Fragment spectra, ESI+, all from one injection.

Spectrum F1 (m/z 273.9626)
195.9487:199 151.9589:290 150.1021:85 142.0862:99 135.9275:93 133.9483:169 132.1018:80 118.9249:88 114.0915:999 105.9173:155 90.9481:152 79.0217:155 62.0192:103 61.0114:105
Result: Reads as inorganic or metal-containing ion. Confidence 0.80. Observed at 1.6 min.

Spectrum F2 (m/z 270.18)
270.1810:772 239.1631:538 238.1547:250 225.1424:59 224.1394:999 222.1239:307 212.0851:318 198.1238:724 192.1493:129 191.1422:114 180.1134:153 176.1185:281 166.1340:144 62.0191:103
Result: By mass alone: 166.1340 C9H16N3+. Observed at 1.6 min.

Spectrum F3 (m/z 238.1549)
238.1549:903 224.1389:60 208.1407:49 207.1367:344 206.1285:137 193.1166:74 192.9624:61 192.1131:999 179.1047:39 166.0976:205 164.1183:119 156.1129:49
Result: By mass alone: 166.0976 C8H12N3O+, 164.1183 C9H14N3+. Observed at 1.6 min.

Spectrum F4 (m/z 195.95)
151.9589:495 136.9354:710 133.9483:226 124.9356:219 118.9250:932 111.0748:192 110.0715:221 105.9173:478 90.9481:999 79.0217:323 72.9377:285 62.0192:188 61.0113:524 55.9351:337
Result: Reads as inorganic or metal-containing ion. Confidence 0.80. Observed at 1.6 min.

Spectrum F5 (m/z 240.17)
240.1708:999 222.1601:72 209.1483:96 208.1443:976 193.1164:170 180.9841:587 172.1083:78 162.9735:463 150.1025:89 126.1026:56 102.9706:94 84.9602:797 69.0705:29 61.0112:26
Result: By mass alone: 172.1083 C7H14N3O2+, 150.1025 C8H12N3+, 126.1026 C6H12N3+. Observed at 1.6 min.

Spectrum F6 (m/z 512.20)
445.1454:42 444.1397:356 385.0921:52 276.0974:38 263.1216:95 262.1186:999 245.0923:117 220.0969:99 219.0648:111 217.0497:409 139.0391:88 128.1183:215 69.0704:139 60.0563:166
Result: By mass alone: 139.0391 C7H7O3+, 128.1183 C6H14N3+, 69.0704 C5H9+. Observed at 1.7 min.

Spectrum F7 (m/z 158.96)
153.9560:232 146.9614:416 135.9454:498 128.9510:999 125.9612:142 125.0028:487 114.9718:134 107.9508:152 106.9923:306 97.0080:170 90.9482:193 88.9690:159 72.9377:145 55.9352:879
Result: Reads as inorganic or metal-containing ion. Confidence 0.80. Observed at 1.6 min.

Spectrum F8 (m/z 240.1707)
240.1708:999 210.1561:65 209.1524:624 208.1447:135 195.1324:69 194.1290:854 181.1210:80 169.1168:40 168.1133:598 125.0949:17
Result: By mass alone: 168.1133 C8H14N3O+. Observed at 1.7 min.

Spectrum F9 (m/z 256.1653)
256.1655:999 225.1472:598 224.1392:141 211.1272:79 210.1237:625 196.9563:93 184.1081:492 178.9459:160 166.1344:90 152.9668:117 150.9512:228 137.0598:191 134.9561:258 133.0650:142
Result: By mass alone: 166.1344 C9H16N3+. Observed at 1.6 min.

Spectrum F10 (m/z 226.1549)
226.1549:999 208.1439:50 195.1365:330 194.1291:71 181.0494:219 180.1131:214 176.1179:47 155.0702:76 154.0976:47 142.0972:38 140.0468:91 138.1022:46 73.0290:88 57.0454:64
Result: By mass alone: 154.0976 C7H12N3O+, 142.0972 C6H12N3O+, 138.1022 C7H12N3+, 73.0290 C3H5O2+, 57.0454 C2H5N2+. Observed at 1.6 min.

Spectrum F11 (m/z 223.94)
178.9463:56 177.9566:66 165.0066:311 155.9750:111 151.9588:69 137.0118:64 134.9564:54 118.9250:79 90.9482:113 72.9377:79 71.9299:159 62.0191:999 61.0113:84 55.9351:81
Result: Reads as inorganic or metal-containing ion. This scan alone may not settle the call. Confidence 0.78. Observed at 1.7 min.

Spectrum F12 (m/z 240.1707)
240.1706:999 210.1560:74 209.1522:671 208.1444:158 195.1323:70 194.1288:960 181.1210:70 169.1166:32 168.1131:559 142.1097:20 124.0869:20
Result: By mass alone: 168.1131 C8H14N3O+. Observed at 1.6 min.

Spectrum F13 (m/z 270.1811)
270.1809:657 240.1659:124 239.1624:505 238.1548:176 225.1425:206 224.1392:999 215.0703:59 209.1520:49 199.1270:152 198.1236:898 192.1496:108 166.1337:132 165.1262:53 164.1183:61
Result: By mass alone: 166.1337 C9H16N3+, 164.1183 C9H14N3+. Observed at 1.6 min.

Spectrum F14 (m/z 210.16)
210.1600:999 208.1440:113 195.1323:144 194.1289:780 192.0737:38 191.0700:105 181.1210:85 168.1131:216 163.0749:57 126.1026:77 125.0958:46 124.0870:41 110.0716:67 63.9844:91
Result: By mass alone: 168.1131 C8H14N3O+, 126.1026 C6H12N3+, 124.0870 C6H10N3+, 110.0716 C5H8N3+. Observed at 1.7 min.

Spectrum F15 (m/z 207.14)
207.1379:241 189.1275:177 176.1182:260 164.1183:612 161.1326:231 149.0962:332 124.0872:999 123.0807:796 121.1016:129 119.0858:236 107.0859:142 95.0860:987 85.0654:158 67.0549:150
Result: By mass alone: 161.1326 C12H17+, 149.0962 C10H13O+, 123.0807 C8H11O+, 119.0858 C9H11+, 107.0859 C8H11+, 95.0860 C7H11+, 85.0654 C5H9O+, 67.0549 C5H7+. Observed at 1.6 min.

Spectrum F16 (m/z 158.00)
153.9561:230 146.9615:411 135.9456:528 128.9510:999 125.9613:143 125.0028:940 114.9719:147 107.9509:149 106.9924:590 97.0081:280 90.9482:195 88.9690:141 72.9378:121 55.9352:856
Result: Reads as inorganic or metal-containing ion. Confidence 0.80. Observed at 1.7 min.

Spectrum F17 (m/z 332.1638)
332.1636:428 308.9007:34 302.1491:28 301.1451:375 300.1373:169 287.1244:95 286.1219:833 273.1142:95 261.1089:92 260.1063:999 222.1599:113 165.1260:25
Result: Not annotated. Observed at 1.6 min.

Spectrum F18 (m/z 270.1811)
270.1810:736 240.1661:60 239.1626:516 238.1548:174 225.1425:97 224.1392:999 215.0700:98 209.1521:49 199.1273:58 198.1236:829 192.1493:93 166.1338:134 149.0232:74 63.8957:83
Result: By mass alone: 166.1338 C9H16N3+. Observed at 1.6 min.

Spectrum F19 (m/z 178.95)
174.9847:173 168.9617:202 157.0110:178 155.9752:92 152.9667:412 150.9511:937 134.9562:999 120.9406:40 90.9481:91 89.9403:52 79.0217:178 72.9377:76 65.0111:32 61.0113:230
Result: Reads as inorganic or metal-containing ion. Confidence 0.80. Observed at 1.6 min.

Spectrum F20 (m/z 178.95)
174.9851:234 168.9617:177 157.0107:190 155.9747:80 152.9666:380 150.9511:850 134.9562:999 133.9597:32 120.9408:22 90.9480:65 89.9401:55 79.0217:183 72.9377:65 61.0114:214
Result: Reads as inorganic or metal-containing ion. Confidence 0.80. Observed at 1.6 min.

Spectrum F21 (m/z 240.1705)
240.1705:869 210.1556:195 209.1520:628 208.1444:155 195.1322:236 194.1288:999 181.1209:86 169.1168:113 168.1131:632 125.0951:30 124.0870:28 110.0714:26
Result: By mass alone: 168.1131 C8H14N3O+. Observed at 1.6 min.

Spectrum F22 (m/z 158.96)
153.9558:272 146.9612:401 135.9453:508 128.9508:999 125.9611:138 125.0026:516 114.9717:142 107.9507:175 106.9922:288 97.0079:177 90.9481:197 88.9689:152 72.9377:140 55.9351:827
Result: Reads as inorganic or metal-containing ion. Confidence 0.80. Observed at 1.6 min.

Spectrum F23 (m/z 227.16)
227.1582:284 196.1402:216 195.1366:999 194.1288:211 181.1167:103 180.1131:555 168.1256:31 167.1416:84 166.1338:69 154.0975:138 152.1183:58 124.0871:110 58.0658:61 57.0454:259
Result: By mass alone: 154.0975 C7H12N3O+, 152.1183 C8H14N3+, 124.0871 C6H10N3+, 58.0658 C3H8N+, 57.0454 C2H5N2+. Observed at 1.6 min.

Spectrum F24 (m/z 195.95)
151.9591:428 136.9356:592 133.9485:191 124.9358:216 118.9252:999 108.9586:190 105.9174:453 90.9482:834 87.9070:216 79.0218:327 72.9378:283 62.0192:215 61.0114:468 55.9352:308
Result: Reads as inorganic or metal-containing ion. Confidence 0.80. Observed at 1.7 min.

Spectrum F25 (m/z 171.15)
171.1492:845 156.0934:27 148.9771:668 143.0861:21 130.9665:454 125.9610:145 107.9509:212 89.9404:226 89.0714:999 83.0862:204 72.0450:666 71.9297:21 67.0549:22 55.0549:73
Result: By mass alone: 89.0714 C3H9N2O+, 83.0862 C6H11+, 72.0450 C3H6NO+, 55.0549 C4H7+. Observed at 1.7 min.

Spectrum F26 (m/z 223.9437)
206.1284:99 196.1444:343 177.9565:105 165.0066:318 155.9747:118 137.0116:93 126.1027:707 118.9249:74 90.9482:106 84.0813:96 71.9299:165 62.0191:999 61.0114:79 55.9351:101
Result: Reads as inorganic or metal-containing ion. Confidence 0.80. Observed at 1.6 min.

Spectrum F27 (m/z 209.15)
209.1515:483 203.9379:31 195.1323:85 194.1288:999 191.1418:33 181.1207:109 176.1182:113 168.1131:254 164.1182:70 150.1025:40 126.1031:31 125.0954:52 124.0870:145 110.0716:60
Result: By mass alone: 164.1182 C9H14N3+, 124.0870 C6H10N3+, 110.0716 C5H8N3+. Observed at 1.6 min.

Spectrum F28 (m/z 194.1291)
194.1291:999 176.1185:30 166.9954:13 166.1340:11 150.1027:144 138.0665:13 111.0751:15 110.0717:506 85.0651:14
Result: By mass alone: 150.1027 C8H12N3+, 110.0717 C5H8N3+. Observed at 1.7 min.

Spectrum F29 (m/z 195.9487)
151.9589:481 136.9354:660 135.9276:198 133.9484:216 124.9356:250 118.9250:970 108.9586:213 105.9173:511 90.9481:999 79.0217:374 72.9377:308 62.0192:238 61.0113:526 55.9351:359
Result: Reads as inorganic or metal-containing ion. Confidence 0.80. Observed at 1.6 min.

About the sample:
Organism: Euphorbiaceae
Acquired on: Q-Exactive Plus
Preparation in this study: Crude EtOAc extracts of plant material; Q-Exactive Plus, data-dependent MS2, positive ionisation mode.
Extract: ethyl acetate
Material: plant crude extract
Setting: New Caledonia
Method: Q-Exactive Plus, ddMS2, positive mode
Data set: New Caledonian Euphorbiaceae part1
